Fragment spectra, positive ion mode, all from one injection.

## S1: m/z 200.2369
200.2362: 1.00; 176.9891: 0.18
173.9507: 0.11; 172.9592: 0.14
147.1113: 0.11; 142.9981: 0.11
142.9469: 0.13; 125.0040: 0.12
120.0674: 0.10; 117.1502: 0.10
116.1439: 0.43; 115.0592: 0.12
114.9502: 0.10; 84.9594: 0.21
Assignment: Ion formula probably C13H30N+. Elutes at 228 s.

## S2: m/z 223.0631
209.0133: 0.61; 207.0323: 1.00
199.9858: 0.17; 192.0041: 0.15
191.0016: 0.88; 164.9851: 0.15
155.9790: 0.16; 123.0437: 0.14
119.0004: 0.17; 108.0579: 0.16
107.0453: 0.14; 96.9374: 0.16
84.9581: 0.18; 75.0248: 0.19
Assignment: Ion formula probably C9H19S3+. This scan alone may not settle the call. Much of the strong signal is not assigned to this ion. Elutes at 268 s.

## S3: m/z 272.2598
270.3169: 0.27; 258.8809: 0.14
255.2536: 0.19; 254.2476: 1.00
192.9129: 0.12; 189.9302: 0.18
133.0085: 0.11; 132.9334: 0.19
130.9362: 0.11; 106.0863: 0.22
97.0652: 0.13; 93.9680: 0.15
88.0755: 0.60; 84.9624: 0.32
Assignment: Ion formula C16H34NO2+; adduct and structure open. This scan alone may not settle the call. Elutes at 268 s.

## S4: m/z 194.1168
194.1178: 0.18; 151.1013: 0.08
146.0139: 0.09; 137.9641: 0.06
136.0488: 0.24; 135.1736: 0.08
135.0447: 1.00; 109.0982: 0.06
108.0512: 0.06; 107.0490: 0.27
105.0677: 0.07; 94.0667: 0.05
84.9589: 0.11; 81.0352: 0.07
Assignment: Ion formula C11H16NO2+; adduct and structure open. This scan alone may not settle the call. Estimated probability 0.97. Elutes at 277 s.
Ranked candidates: (4-carboxyphenyl)methyl-trimethylazanium, C[N+](C)(C)Cc1ccc(C(=O)O)cc1 as [M]+, p=0.13 | 2-phenyl-2-(trimethylazaniumyl)acetate, C[N+](C)(C)C(C(=O)[O-])c1ccccc1 as [M+H]+, p=0.03 | C[N+](C)(C)CC(=O)c1ccc(O)cc1 as [M]+ (in silico), p=0.03 | none of these, p=0.81
Peaks: 194.1178: precursor | 135.0447: C8H7O2+ | 107.0490: C7H7O+

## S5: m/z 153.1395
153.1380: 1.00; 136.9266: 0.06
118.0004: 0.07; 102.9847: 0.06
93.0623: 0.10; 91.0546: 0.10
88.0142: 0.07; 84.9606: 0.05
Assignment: Ion formula probably C9H17N2+. This scan alone may not settle the call. Elutes at 302 s.

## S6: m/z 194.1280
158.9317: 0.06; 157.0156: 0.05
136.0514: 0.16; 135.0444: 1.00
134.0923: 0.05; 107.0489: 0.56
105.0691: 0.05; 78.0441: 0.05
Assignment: Ion formula probably C10H16N3O+. Much of the strong signal is not assigned to this ion. Elutes at 317 s.

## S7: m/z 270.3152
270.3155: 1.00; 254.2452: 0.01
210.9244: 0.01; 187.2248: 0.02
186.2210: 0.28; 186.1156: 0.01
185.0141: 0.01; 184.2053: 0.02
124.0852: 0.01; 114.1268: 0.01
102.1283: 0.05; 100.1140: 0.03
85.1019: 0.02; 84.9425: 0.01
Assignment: Ion formula C18H40N+; adduct and structure open. Class: Organonitrogen compounds. This scan alone may not settle the call. Estimated probability 0.98. Elutes at 321 s.
Peaks: 270.3155: precursor | 186.2210: C12H28N+ | 184.2053: C12H26N+ | 102.1283: C6H16N+ | 85.1019: C6H13+

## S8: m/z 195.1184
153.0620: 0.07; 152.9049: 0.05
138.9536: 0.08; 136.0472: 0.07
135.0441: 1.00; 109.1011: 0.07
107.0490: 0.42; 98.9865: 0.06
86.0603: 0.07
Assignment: Small ions: 109.1011 C8H13+. Elutes at 324 s.

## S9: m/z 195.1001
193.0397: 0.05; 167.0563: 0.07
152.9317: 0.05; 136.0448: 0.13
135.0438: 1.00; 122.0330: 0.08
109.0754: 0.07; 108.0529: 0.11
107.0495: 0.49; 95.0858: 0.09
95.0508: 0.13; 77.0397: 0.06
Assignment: Ion formula probably C9H16NaO3+. This scan alone may not settle the call. Much of the strong signal is not assigned to this ion. Elutes at 326 s.

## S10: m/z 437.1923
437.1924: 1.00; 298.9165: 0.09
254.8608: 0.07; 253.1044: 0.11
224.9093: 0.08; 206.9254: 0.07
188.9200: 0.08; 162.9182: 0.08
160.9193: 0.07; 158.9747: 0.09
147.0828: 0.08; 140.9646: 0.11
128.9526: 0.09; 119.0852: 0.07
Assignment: Ion formula probably C24H30NaO6+. This scan alone may not settle the call. Elutes at 326 s.

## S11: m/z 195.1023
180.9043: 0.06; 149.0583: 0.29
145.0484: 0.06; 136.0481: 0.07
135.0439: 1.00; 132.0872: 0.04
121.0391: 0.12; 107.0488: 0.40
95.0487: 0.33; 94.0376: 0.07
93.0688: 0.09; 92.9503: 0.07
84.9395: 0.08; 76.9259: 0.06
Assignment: Likely formula C11H14O3 ([M+H]+, ion C11H15O3+). This scan alone may not settle the call. Estimated probability 0.92. Elutes at 327 s.
Ranked candidates for C11H14O3 [M+H]+: Ethyl 4-ethoxybenzoate, CCOC(=O)c1ccc(OCC)cc1, p=0.16 | 1-(4-ethoxyphenyl)-2-methoxyethanone, CCOc1ccc(C(=O)COC)cc1, p=0.03 | none of these, p=0.81
Peaks: 135.0439: C8H7O2+ | 107.0488: C7H7O+ | 95.0487: C6H7O+

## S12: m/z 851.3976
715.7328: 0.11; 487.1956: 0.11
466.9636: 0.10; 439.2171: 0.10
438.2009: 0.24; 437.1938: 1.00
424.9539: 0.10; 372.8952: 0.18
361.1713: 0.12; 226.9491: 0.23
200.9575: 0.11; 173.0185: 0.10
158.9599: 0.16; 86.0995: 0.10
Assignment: Ion formula probably C48H60NaO12+. This scan alone may not settle the call. Estimated probability 0.71. Elutes at 329 s.
Peaks: 438.2009: C24H31NaO6+• | 361.1713: C13H29O11+

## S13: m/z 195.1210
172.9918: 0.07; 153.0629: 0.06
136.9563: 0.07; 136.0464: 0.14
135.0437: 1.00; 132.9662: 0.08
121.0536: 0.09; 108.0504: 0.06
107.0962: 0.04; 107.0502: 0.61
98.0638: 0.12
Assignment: Ion formula C11H16NO2+; adduct and structure open. What was isolated is the M+1 isotope of that ion. Estimated probability 0.96. Elutes at 358 s.

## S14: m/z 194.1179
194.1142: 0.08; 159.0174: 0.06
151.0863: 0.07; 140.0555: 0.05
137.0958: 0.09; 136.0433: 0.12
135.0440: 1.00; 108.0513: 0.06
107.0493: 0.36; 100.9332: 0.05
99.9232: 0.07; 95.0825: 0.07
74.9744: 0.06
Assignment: Ion formula C11H16NO2+; adduct and structure open. This scan alone may not settle the call. Estimated probability 0.97. Elutes at 362 s.
Peaks: 137.0958: C9H13O+ | 135.0440: C8H7O2+ | 107.0493: C7H7O+

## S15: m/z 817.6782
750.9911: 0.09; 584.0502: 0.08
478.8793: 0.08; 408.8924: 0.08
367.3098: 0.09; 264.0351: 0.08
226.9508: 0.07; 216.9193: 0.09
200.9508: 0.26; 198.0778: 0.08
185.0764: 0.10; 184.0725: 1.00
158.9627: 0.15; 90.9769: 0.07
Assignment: A weak lead: PC O-38:2, C46H90NO7P, [M+NH4]+. Estimated probability 0.60. Elutes at 363 s.
Peaks: 184.0725: C5H15NO4P+

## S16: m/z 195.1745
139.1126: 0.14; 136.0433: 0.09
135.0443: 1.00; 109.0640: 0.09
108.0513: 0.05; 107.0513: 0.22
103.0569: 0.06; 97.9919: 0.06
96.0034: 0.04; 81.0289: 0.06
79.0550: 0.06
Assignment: Likely formula C13H22O ([M+H]+, ion C13H23O+). Much of the strong signal is not assigned to this ion. Elutes at 368 s.

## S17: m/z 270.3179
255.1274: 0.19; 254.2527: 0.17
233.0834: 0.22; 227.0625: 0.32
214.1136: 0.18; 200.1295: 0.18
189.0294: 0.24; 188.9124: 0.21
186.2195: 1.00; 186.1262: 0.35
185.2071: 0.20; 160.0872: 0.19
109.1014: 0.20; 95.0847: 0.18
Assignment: No annotation. Elutes at 373 s.

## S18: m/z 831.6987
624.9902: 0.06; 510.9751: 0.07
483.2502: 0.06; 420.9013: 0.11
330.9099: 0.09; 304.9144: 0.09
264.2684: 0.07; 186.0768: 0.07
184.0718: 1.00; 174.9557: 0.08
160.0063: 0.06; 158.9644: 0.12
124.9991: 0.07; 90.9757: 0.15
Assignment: Ion formula probably C47H96N2O7P+. This scan alone may not settle the call. Elutes at 374 s.

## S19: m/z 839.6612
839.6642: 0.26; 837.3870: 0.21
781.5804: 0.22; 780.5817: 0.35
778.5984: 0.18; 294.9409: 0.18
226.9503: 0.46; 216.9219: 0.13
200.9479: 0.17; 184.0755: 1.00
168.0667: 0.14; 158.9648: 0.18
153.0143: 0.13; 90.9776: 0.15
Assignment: Ion formula probably C48H92N2O7P+. This scan alone may not settle the call. Elutes at 380 s.

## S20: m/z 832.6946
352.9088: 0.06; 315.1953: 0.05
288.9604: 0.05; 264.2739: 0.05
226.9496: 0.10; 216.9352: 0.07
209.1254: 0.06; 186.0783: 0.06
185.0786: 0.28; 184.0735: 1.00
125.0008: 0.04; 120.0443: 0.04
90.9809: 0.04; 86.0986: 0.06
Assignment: Ion formula probably C47H96N2O7P+. What was isolated is the M+1 isotope of that ion. Estimated probability 0.65. Elutes at 380 s.

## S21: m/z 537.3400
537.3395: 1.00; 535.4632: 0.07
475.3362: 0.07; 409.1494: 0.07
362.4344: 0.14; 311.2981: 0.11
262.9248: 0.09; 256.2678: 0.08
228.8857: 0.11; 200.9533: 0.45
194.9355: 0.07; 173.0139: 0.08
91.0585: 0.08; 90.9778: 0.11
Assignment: Ion formula probably C28H50NaO8+. This scan alone may not settle the call. Elutes at 385 s.

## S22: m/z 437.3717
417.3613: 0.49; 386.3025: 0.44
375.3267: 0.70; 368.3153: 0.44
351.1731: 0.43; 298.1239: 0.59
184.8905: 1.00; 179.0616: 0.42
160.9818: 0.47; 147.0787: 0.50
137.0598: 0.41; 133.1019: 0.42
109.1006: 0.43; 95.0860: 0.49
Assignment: Small ions: 133.1019 C10H13+, 109.1006 C8H13+, 95.0860 C7H11+. Elutes at 386 s.

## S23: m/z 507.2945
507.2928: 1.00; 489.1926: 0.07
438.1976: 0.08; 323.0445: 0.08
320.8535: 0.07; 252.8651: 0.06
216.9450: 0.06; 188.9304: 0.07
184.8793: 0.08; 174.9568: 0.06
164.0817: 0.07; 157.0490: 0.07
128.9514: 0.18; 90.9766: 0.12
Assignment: Ion formula probably C26H44NaO8+. This scan alone may not settle the call. Elutes at 387 s.

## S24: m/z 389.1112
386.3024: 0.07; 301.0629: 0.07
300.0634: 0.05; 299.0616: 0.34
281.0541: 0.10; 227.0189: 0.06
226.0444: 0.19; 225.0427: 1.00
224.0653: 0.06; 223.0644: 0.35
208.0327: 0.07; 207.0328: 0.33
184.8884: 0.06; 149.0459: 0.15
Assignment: [M+H-H2O]+ of C20H17F3N2O4; a weak lead is floctafenine, O=C(OCC(O)CO)c1ccccc1Nc1ccnc2c(C(F)(F)F)cccc12 or something close to it. Estimated probability 0.65. Elutes at 392 s.
Ranked candidates for C20H17F3N2O4 [M+H-H2O]+: floctafenine, O=C(OCC(O)CO)c1ccccc1Nc1ccnc2c(C(F)(F)F)cccc12, p=0.32 | none of these, p=0.68
Peaks: 299.0616: C16H9F2N2O2+ | 281.0541: C13H8F3N2O2+ | 225.0427: C13H7NO3+• | 223.0644: C11H10FNO3+• | 207.0328: C10H6FNO3+•

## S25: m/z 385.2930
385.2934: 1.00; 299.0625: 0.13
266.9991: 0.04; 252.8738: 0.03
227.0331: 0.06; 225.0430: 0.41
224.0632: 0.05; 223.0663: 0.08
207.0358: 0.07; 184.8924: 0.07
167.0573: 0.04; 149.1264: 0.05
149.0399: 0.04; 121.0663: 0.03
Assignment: Reads as siloxane background ion. This scan alone may not settle the call. Estimated probability 0.93. Elutes at 392 s.

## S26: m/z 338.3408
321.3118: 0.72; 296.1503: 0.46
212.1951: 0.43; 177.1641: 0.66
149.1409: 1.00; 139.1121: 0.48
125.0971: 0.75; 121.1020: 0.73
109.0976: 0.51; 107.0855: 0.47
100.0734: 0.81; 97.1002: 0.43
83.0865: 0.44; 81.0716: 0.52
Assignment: Ion formula probably C22H44NO+. Elutes at 393 s.

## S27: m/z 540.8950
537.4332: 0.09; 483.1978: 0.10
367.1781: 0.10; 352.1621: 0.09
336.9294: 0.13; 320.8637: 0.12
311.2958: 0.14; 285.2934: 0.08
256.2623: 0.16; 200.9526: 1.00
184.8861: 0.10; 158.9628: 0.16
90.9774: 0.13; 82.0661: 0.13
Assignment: Reads as inorganic or metal-containing ion. This scan alone may not settle the call. Estimated probability 0.71. Elutes at 395 s.

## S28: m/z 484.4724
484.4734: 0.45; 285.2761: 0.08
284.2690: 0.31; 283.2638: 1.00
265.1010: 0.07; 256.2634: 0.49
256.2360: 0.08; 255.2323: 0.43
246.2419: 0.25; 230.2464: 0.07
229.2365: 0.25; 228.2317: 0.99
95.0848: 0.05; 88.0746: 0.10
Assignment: Ion formula probably C30H62NO3+. Estimated probability 0.84. Elutes at 397 s.
Ranked candidates for C30H61NO3 [M+H]+: CCCCCCCCCCCCCCCC(=O)OCCN(CCO)CCCCCCCCCC (in silico), p=0.10 | none of these, p=0.90
Peaks: 484.4734: precursor | 283.2638: C18H35O2+ | 256.2634: C16H34NO+ | 255.2323: C16H31O2+ | 246.2419: C14H32NO2+ | 228.2317: C14H30NO+ | 95.0848: C7H11+

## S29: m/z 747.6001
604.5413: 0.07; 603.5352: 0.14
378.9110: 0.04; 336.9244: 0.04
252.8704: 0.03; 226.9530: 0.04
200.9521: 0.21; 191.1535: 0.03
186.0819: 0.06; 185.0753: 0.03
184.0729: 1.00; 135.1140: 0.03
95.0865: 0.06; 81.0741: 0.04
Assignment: A weak lead: SM 36:1;O3, C41H83N2O7P, [M+H]+. Estimated probability 0.62. Elutes at 398 s.
Peaks: 604.5413: C35H75NO4P+ | 184.0729: C5H15NO4P+ | 95.0865: C7H11+

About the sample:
Acquired on: maXis
Run type: blank
Method: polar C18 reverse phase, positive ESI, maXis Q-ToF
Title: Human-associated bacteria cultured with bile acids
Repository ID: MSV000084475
